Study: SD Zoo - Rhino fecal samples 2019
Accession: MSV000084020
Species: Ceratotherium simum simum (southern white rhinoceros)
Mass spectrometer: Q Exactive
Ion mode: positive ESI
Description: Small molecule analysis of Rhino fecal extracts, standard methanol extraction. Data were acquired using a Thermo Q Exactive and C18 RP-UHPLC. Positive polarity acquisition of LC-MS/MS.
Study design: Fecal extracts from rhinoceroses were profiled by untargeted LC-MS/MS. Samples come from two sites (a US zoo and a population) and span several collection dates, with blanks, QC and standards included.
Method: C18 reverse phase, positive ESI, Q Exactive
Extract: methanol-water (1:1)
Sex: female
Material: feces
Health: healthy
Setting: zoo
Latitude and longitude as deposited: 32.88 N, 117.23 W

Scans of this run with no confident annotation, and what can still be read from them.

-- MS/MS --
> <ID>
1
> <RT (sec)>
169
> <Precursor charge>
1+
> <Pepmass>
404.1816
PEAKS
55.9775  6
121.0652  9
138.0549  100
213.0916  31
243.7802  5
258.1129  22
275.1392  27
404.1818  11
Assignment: Losses from the precursor: C5H7NO3 to 275.1392. Tentative formulas, best first: C20H26N3O6+ (86% of fragment height); C16H32NNaO7P+ (86% of fragment height). If right, neutral C20H25N3O6, [M+H]+. If C20H26N3O6+: fragments: 275.1392 C15H19N2O3+, 213.0916 C14H13O2+, 138.0549 C7H8NO2+. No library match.

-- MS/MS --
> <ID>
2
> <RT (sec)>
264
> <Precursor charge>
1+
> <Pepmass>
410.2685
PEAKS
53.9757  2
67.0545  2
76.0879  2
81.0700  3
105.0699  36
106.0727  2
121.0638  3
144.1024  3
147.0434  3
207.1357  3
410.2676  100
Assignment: Low-mass fragments fit 144.1024 C7H14NO2+, 105.0699 C8H9+, 81.0700 C6H9+, 67.0545 C5H7+. No formula scored well. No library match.

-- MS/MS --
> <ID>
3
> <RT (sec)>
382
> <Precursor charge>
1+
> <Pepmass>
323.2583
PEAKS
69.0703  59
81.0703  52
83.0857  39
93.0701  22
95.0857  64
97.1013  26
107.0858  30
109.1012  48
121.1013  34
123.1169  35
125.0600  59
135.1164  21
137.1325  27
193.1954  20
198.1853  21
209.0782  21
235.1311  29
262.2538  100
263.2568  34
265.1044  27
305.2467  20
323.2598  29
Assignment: Losses from the precursor: H2O to 305.2467. Fragments: 125.0600 C7H9O2+, 109.1012 C8H13+, 95.0857 C7H11+, 83.0857 C6H11+, 81.0703 C6H9+, 69.0703 C5H9+. Ion formula C20H35O3+; adduct and structure open.
